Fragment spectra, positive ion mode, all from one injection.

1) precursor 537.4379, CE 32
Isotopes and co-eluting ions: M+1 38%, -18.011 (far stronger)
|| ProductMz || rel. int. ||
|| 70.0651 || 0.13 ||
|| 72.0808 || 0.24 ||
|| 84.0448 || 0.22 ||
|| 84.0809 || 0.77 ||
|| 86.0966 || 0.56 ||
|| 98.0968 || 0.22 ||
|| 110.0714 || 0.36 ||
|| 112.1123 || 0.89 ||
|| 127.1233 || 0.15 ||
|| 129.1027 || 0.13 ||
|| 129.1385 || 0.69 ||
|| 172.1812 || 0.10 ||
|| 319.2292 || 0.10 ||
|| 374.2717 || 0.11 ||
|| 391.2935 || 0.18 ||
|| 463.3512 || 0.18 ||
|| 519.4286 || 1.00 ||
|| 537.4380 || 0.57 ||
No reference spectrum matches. Tentative formulas, best first: C30H57N4O4+ 0.47. Losses from the precursor: H2O to 519.4286. Fragments with one fitting formula: 129.1385 C7H17N2+, 112.1123 C7H14N+, 110.0714 C5H8N3+, 98.0968 C6H12N+, 86.0966 C5H12N+, 84.0809 C5H10N+, 84.0448 C4H6NO+, 72.0808 C4H10N+. Possible markers: 110.0714 (histidine immonium), 86.0966 (leucine or isoleucine immonium), 84.0809 (lysine or pipecolate immonium). It comes off at 6.2 min.

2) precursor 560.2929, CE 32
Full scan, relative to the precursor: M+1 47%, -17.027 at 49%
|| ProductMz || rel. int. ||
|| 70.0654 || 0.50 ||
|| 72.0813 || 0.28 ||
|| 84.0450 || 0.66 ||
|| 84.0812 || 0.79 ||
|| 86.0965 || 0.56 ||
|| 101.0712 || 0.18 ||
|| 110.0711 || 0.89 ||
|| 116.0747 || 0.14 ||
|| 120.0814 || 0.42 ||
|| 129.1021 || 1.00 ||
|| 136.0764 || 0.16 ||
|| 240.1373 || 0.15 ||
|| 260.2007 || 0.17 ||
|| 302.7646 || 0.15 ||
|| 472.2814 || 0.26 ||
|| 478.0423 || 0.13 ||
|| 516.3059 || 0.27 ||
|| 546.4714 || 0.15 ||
Assigned ions: 129.1021 C6H13N2O+, 110.0711 C5H8N3+, 86.0965 C5H12N+, 84.0812 C5H10N+, 84.0450 C4H6NO+, 70.0654 C4H8N+. Likely formula C24H41N5O10 ([M+H]+, ion C24H42N5O10+). It comes off at 6.2 min.

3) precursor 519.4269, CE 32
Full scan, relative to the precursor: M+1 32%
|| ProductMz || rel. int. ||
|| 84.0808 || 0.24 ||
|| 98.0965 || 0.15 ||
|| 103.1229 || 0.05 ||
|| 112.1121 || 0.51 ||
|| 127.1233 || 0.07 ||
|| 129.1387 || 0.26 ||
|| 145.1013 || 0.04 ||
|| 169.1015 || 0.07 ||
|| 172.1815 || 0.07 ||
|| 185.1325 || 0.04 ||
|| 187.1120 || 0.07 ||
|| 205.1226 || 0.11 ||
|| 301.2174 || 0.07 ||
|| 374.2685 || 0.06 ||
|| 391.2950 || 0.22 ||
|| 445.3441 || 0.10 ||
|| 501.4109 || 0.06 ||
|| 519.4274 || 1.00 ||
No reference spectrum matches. Tentative formulas, best first: C30H55N4O3+ 0.59. If right, neutral C30H54N4O3, [M+H]+. Under C30H55N4O3+: fragment formulas: 129.1387 C7H17N2+, 112.1121 C7H14N+, 84.0808 C5H10N+. It comes off at 6.2 min.

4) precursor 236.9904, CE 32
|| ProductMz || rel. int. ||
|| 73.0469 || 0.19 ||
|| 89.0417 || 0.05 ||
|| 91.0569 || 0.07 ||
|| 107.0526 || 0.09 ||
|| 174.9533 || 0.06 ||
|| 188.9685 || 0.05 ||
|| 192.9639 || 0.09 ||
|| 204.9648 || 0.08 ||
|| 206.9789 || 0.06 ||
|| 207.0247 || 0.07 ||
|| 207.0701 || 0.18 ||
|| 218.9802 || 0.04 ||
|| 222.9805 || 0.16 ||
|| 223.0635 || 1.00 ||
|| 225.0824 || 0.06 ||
Reads as siloxane background ion. The spectrum may be mixed. It comes off at 6.3 min.

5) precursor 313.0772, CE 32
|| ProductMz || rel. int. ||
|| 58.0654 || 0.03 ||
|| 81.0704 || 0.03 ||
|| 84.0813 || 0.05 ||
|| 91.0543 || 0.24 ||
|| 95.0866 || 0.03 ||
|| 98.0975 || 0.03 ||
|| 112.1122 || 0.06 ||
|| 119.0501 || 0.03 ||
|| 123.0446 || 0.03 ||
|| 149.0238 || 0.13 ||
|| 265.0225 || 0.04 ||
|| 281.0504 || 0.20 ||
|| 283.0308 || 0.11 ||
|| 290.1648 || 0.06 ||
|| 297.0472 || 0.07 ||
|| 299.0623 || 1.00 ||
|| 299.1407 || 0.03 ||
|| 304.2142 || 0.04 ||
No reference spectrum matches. Formula: undetermined. Fragments with one fitting formula: 112.1122 C7H14N+, 91.0543 C7H7+, 84.0813 C5H10N+. Possible markers: 91.0543 (benzyl or tropylium). The spectrum may be mixed. It comes off at 6.3 min.

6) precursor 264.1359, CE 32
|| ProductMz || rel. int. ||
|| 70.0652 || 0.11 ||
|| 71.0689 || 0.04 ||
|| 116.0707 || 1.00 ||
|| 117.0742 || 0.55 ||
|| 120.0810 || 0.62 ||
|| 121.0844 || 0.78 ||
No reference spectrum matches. Formula: undetermined. Fragments with one fitting formula: 120.0810 C8H10N+, 116.0707 C5H10NO2+, 70.0652 C4H8N+. Possible markers: 120.0810 (phenylalanine immonium). The spectrum may be mixed. It comes off at 6.3 min.

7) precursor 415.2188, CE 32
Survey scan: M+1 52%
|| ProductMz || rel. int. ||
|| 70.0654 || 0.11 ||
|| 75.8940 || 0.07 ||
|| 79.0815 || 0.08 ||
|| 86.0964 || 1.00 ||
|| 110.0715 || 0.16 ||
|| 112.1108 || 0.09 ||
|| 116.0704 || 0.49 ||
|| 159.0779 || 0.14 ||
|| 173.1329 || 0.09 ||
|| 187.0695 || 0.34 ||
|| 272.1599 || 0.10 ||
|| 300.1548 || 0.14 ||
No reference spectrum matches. Formula: undetermined. Fragments with one fitting formula: 173.1329 C13H17+, 116.0704 C5H10NO2+, 110.0715 C5H8N3+, 86.0964 C5H12N+, 70.0654 C4H8N+. Possible markers: 110.0715 (histidine immonium), 86.0964 (leucine or isoleucine immonium). It comes off at 6.3 min.

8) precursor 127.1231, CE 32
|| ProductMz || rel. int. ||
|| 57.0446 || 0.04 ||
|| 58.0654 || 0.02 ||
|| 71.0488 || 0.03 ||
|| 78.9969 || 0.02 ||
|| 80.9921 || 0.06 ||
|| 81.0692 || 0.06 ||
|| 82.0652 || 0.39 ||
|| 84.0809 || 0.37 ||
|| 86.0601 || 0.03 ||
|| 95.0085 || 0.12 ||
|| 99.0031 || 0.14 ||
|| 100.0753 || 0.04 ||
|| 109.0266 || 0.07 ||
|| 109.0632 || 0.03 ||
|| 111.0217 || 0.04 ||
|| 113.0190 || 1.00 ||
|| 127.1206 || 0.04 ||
Tentative composition C7H15N2+. The call may need more than this one scan. The spectrum may be mixed. It comes off at 6.3 min.

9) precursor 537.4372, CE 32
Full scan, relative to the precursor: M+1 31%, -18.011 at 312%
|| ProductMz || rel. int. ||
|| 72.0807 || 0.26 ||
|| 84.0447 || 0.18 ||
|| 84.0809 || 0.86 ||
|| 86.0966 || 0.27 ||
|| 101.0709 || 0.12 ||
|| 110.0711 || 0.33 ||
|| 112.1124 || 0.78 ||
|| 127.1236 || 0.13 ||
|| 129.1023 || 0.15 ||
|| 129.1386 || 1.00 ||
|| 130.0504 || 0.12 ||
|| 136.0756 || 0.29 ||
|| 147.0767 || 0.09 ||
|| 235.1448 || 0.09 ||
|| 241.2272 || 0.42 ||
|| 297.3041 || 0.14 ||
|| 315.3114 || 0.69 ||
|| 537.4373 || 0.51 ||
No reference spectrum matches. Tentative formulas, best first: C30H57N4O4+ 0.20. Fragments with one fitting formula: 136.0756 C8H10NO+, 129.1386 C7H17N2+, 112.1124 C7H14N+, 110.0711 C5H8N3+, 86.0966 C5H12N+, 84.0809 C5H10N+, 84.0447 C4H6NO+, 72.0807 C4H10N+. Possible markers: 136.0756 (tyrosine immonium), 110.0711 (histidine immonium), 86.0966 (leucine or isoleucine immonium). It comes off at 6.3 min.

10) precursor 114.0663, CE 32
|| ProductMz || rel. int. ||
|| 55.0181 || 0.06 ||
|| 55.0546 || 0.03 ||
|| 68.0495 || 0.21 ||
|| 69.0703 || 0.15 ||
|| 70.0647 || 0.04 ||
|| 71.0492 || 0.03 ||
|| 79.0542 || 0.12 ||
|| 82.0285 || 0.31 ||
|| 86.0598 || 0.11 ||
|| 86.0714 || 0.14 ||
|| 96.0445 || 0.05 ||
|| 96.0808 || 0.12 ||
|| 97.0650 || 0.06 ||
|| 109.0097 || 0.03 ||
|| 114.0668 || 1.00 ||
Fragment formulas: 86.0714 C3H8N3+, 55.0181 C3H3O+. The ion is C4H8N3O+. The spectrum may be mixed. It comes off at 6.3 min.

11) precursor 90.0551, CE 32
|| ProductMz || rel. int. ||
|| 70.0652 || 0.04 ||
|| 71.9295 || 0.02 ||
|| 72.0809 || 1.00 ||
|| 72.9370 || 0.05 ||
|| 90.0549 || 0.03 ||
Tentative composition C3H8NO2+. Much of the strong signal is not assigned to this ion. The spectrum may be mixed. It comes off at 6.3 min.

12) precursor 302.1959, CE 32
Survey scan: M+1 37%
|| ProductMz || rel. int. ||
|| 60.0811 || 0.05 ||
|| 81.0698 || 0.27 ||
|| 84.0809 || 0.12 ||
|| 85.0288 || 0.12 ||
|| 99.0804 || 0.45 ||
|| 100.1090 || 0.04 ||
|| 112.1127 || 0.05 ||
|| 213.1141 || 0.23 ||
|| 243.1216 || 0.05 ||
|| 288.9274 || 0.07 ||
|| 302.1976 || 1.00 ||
Assigned ions: 99.0804 C6H11O+, 81.0698 C6H9+. Likely formula C15H27NO5 ([M+H]+, ion C15H28NO5+). It comes off at 6.3 min.

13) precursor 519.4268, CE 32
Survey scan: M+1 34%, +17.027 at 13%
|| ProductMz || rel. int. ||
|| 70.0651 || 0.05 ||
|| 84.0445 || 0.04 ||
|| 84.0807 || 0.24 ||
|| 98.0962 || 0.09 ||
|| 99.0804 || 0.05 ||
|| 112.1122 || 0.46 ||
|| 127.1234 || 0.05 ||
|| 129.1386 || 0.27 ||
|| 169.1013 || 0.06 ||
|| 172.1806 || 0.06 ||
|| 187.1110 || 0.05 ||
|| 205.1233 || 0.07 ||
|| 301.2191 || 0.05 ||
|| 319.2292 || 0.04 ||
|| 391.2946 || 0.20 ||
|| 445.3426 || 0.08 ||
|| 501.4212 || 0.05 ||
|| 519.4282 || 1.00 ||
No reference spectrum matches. Tentative formulas, best first: C30H55N4O3+ 0.53. If right, neutral C30H54N4O3, [M+H]+. Under C30H55N4O3+: fragment formulas: 129.1386 C7H17N2+, 112.1122 C7H14N+, 84.0807 C5H10N+. It comes off at 6.4 min.

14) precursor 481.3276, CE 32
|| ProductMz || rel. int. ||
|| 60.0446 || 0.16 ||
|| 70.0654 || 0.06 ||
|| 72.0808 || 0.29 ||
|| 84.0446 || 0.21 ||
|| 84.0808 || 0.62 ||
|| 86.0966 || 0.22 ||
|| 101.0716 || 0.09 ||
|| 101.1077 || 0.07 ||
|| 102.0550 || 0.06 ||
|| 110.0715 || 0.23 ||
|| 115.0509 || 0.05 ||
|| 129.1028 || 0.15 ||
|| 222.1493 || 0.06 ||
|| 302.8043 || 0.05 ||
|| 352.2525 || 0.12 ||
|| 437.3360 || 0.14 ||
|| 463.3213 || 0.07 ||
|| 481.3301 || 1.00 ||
Tentative composition C26H45N2O6+. This scan alone may not settle the call. The spectrum may be mixed. It comes off at 6.4 min.

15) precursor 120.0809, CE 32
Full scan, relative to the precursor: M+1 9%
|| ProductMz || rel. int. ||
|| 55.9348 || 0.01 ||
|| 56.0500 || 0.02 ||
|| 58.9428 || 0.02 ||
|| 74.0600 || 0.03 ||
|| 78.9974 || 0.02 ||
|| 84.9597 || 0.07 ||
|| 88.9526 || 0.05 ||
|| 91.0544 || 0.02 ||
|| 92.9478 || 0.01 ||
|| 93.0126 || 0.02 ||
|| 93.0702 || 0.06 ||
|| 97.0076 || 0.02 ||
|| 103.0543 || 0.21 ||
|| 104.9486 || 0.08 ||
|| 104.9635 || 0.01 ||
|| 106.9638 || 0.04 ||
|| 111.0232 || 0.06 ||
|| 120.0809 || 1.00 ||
Assigned ions: 103.0543 C8H7+, 93.0702 C7H9+, 91.0544 C7H7+. The ion is C8H10N+. It comes off at 6.4 min.

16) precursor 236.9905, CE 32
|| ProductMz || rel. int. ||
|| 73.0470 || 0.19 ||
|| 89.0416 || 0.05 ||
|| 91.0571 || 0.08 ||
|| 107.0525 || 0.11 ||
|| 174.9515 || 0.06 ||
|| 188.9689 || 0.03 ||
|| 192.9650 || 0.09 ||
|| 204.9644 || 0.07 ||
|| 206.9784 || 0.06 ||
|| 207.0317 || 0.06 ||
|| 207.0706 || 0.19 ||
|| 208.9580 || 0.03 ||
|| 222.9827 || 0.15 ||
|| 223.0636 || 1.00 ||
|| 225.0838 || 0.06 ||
Reads as siloxane background ion. The spectrum may be mixed. It comes off at 6.4 min.

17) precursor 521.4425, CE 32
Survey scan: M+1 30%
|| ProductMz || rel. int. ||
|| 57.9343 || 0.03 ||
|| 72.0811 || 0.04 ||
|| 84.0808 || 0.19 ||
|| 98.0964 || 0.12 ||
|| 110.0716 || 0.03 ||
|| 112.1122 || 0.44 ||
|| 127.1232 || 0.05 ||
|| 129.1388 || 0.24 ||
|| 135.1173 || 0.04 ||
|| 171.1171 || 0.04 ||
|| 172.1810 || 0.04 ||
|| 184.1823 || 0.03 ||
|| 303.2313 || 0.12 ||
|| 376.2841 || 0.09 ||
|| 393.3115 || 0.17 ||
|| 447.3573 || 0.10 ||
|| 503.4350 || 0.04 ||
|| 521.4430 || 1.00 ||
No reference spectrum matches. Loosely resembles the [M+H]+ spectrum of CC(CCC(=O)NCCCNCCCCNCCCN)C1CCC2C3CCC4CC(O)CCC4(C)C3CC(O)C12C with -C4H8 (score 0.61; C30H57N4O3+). Tentative formulas, best first: C30H57N4O3+ 0.90. If right, neutral C30H56N4O3, [M+H]+. Fragments with one fitting formula: 172.1810 C9H22N3+, 135.1173 C10H15+, 129.1388 C7H17N2+, 127.1232 C7H15N2+, 112.1122 C7H14N+, 98.0964 C6H12N+, 84.0808 C5H10N+, 72.0811 C4H10N+. Possible markers: 84.0808 (lysine or pipecolate immonium). It comes off at 6.4 min.

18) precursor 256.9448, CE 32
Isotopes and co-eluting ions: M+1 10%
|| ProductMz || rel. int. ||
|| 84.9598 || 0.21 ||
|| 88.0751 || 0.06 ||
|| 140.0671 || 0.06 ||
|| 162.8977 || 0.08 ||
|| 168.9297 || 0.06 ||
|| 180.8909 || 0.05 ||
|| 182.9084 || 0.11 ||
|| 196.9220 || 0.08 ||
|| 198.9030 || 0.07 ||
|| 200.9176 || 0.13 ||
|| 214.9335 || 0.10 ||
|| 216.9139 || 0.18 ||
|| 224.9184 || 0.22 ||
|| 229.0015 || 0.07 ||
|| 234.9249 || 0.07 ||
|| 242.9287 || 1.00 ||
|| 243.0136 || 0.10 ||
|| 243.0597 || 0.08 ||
Reads as inorganic or metal-containing ion. It comes off at 6.4 min.

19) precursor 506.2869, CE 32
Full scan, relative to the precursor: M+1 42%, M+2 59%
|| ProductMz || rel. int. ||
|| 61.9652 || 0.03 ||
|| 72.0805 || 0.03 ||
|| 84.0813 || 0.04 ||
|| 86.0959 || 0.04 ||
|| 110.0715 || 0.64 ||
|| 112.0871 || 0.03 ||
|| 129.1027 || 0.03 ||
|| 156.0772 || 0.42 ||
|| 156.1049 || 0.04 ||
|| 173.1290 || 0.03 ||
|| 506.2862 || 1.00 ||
Tentative composition C26H40N3O7+. It comes off at 6.4 min.

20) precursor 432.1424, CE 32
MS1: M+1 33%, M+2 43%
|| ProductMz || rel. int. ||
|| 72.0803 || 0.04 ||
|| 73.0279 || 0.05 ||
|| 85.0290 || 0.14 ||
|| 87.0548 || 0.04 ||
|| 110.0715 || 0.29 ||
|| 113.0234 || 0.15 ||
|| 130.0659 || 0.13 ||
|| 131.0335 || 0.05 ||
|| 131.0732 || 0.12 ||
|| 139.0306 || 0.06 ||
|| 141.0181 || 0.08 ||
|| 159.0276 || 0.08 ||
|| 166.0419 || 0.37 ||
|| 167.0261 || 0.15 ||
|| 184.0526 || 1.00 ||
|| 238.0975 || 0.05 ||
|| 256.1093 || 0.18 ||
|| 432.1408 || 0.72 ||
Assigned ions: 184.0526 C9H11ClNO+, 166.0419 C9H9ClN+. Likely formula C19H26ClNO8 ([M+H]+, ion C19H27ClNO8+). Class: Organooxygen compounds. It comes off at 6.4 min.
Ranked candidates for C19H26ClNO8 [M+H]+: CC(NC(C)(C)COC1OC(C(=O)O)C(O)C(O)C1O)C(=O)c1cccc(Cl)c1 (in silico) 0.16; CC1NC(C)(C)COC1(OC1OC(C(=O)O)C(O)C(O)C1O)c1cccc(Cl)c1 0.16; not listed 0.68

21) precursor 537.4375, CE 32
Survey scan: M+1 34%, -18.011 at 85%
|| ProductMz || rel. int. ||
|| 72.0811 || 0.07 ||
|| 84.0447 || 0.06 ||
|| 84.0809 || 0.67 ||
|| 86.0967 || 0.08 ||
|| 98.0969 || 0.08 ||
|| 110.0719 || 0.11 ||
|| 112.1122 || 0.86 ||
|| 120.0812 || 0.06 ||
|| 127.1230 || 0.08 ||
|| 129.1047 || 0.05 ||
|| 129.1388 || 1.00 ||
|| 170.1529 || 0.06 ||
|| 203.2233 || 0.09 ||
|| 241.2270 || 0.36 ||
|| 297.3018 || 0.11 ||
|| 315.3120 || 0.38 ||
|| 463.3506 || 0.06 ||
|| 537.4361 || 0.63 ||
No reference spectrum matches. Tentative formulas, best first: C30H57N4O4+ 0.23. Fragments with one fitting formula: 129.1388 C7H17N2+, 127.1230 C7H15N2+, 112.1122 C7H14N+, 110.0719 C5H8N3+, 98.0969 C6H12N+, 86.0967 C5H12N+, 84.0809 C5H10N+, 72.0811 C4H10N+. Possible markers: 84.0809 (lysine or pipecolate immonium). It comes off at 6.5 min.

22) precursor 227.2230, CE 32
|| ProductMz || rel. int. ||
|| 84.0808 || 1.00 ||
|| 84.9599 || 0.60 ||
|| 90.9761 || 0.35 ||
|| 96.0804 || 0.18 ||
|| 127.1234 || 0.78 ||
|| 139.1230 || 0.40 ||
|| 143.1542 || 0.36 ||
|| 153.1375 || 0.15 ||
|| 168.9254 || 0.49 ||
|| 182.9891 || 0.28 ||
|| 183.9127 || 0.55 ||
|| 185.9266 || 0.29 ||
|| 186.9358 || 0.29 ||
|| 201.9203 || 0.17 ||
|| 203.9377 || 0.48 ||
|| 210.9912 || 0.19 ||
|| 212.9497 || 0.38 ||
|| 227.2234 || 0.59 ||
Peaks explained: 143.1542 C8H19N2+, 139.1230 C8H15N2+, 127.1234 C7H15N2+, 96.0804 C6H10N+, 84.0808 C5H10N+. Tentative composition C12H27N4+. The spectrum may be mixed. It comes off at 6.5 min.

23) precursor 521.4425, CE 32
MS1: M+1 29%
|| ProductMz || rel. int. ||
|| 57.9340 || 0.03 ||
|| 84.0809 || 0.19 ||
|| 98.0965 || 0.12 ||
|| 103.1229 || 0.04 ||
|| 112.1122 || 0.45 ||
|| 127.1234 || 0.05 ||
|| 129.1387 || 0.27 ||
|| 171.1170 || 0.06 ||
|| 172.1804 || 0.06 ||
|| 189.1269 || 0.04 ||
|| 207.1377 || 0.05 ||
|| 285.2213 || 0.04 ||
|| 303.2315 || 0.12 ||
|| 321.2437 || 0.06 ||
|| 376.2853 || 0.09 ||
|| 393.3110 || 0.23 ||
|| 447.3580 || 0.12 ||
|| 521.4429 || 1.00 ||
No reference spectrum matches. Tentative formulas, best first: C30H57N4O3+ 0.56. If right, neutral C30H56N4O3, [M+H]+. Under C30H57N4O3+: fragment formulas: 393.3110 C23H41N2O3+, 129.1387 C7H17N2+, 112.1122 C7H14N+, 84.0809 C5H10N+. It comes off at 6.5 min.

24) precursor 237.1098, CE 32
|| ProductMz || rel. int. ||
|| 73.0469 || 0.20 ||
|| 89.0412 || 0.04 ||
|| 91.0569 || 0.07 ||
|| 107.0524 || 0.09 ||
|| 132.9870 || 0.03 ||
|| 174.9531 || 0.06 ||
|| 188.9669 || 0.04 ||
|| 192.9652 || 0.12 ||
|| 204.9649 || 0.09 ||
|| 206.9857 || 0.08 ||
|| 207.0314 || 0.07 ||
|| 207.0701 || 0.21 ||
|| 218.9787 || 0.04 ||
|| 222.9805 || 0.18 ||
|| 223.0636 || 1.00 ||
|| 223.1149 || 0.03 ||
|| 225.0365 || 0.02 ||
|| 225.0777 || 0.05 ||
Reads as siloxane background ion. The spectrum may be mixed. It comes off at 6.5 min.

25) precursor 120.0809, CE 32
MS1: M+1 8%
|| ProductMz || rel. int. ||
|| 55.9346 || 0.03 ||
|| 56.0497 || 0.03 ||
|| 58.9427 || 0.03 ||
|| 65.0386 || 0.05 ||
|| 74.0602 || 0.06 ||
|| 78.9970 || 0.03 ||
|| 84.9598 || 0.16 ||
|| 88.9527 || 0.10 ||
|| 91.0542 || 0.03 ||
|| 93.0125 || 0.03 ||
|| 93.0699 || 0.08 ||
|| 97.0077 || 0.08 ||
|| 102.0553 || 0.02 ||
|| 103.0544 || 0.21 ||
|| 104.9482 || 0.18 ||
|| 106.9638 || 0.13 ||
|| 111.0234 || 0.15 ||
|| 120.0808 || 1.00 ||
Assigned ions: 103.0544 C8H7+, 93.0699 C7H9+. The ion is C8H10N+. It comes off at 6.5 min.

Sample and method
Organism or sample type: Homo sapiens
Instrument: Thermo Q Exactive HF-X Orbitrap
Clinical group: low semen quality
Material: seminal plasma
Birth outcome: Not-live birth
Run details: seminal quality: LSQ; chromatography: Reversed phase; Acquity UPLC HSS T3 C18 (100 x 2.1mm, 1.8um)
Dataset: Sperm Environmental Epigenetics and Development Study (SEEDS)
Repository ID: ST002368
